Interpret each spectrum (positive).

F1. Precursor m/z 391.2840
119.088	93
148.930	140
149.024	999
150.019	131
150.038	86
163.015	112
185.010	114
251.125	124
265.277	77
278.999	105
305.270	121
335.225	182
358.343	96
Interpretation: Ion C24H39O4+, likely [M+H]+ of C24H38O4; structure open. tR 6.4 min.

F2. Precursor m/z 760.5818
118.917	108
146.983	110	C4H4O4P+
150.140	127
184.072	999	C5H15NO4P+
185.076	190
190.018	101
196.864	120
220.003	101
222.947	99
333.346	101
341.184	101	C18H30O4P+
351.207	120
353.304	103	C22H41O3+
466.235	110
483.355	129	C28H52O4P+
484.401	101
501.094	106
670.373	101
Interpretation: Probably PC 34:1, C42H82NO8P, as [M+H]+. (p = 0.74). tR 7.5 min.

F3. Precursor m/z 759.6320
87.042	140
104.105	126	C5H14NO+
126.058	151
136.118	108
140.069	136	C7H10NO2+
175.133	126	C9H19O3+
184.074	999
298.982	150
338.271	167
413.204	116
447.373	104	C24H52N2O3P+
458.937	106
464.344	126
483.413	104
529.127	108
557.293	124
581.118	108
756.552	136
Interpretation: Tentatively the lipid SM 38:1;O2 (C43H87N2O6P, [M+H]+). This scan alone may not settle the call. (p = 0.65). tR 7.7 min.

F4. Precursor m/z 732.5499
87.044	110	C4H7O2+
97.102	105	C7H13+
111.076	132
125.035	112	C3H10O3P+
177.006	110
179.179	128	C13H23+
184.075	999	C12H10NO+
226.945	123
279.246	130
313.289	107	C23H37+
317.020	123
319.218	108
377.268	194	C23H37O4+
403.870	107
466.359	110
591.537	816	C38H71O4+
592.533	464
593.535	107
Interpretation: Ion formula probably C40H79NO8P+. (p = 0.74). tR 8.0 min.

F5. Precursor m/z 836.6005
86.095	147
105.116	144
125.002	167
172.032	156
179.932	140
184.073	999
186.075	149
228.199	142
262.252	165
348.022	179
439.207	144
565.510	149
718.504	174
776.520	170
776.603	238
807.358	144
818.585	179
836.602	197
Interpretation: Losses from the precursor: H2O to 818.585. Fragments with one fitting formula: 86.095 C5H12N+. Formula: undetermined. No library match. tR 8.6 min.

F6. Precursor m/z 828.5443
87.862	91
146.983	108
184.073	999
185.072	123
272.048	85
285.190	103
304.039	91
305.984	146
318.107	82
340.283	101
363.286	98
643.530	98
644.539	93
645.491	103
683.573	85
766.571	154
768.534	126
769.474	185	C43H71NaO8P+
Interpretation: Ion formula probably C46H80NNaO8P+. Another ion of the same compound would help confirm this. (p = 0.76). tR 9.1 min.

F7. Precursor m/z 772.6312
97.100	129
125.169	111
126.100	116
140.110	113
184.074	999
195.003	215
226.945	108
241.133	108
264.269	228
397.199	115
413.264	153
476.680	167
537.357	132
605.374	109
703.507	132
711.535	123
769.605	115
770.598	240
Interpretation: Ion formula probably C43H87N3O6P+. Another ion of the same compound would help confirm this. tR 9.3 min.

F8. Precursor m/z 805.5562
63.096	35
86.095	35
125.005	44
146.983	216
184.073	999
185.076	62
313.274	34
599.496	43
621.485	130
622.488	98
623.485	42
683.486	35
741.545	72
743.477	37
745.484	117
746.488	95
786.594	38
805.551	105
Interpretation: Tentatively the lipid PC 38:7 (C46H78NO8P, [M+H]+). What was isolated is the M+1 isotope of that ion. (p = 0.63). tR 9.3 min.

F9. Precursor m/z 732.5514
87.045	159	C4H7O2+
95.085	170	C7H11+
97.096	134
125.093	131
140.136	131
175.139	146
184.074	999
185.083	252
213.112	127	C11H17O4+
219.211	170	C16H27+
409.093	177
590.558	144
591.537	827	C38H71O4+
592.536	670	C34H75NO4P+
593.533	194
608.479	142
631.474	134
730.530	243
Interpretation: Ion formula probably C40H79NO8P+. (p = 0.81). tR 9.4 min.

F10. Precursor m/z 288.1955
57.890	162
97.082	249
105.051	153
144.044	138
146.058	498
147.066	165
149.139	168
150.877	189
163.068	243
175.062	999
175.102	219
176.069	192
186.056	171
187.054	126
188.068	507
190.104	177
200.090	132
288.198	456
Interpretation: The ion is C18H26NO2+. Much of the strong signal is not assigned to this ion. tR 9.6 min.

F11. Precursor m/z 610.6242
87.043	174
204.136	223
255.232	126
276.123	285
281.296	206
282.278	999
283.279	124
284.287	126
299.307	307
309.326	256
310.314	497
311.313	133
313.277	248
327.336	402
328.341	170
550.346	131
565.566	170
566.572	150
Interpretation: Losses from the precursor: C2H7N to 565.566. Fragments with one fitting formula: 87.043 C4H7O2+. Formula: undetermined. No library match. tR 10.5 min.

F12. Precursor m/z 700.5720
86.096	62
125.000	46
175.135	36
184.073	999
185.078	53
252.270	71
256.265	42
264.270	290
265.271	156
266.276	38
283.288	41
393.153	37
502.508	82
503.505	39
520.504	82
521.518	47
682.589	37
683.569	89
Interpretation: Fragments with one fitting formula: 86.096 C5H12N+. Candidate ion formulas, none certain: C40H78NO8+ 0.36. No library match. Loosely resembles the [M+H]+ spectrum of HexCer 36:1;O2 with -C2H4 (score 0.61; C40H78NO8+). tR 10.9 min.

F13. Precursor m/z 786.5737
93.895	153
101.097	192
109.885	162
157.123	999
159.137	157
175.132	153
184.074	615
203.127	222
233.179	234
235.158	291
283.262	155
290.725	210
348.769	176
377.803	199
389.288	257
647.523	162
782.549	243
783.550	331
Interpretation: Fragments with one fitting formula: 157.123 C9H17O2+, 101.097 C6H13O+. Formula: undetermined. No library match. tR 11.3 min.

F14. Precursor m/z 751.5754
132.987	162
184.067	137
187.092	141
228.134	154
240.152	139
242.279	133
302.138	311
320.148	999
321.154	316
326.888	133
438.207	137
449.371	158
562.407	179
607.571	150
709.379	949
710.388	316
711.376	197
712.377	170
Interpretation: Ion formula probably C43H80N2O6P+. tR 11.5 min.

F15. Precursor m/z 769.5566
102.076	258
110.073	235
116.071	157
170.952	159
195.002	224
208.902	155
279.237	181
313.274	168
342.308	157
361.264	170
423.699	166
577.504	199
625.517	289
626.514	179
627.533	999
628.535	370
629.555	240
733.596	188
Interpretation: Fragments with one fitting formula: 116.071 C5H10NO2+. Formula: undetermined. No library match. tR 13.1 min.

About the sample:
Source given for the study: Homo sapiens
MS platform: maXis
Preparation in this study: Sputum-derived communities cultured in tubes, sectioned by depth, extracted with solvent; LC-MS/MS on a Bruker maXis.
Treatment: untreated
Material: sputum culture section
Title: 3D WinCF Tubes
Keywords: cystic fibrosis
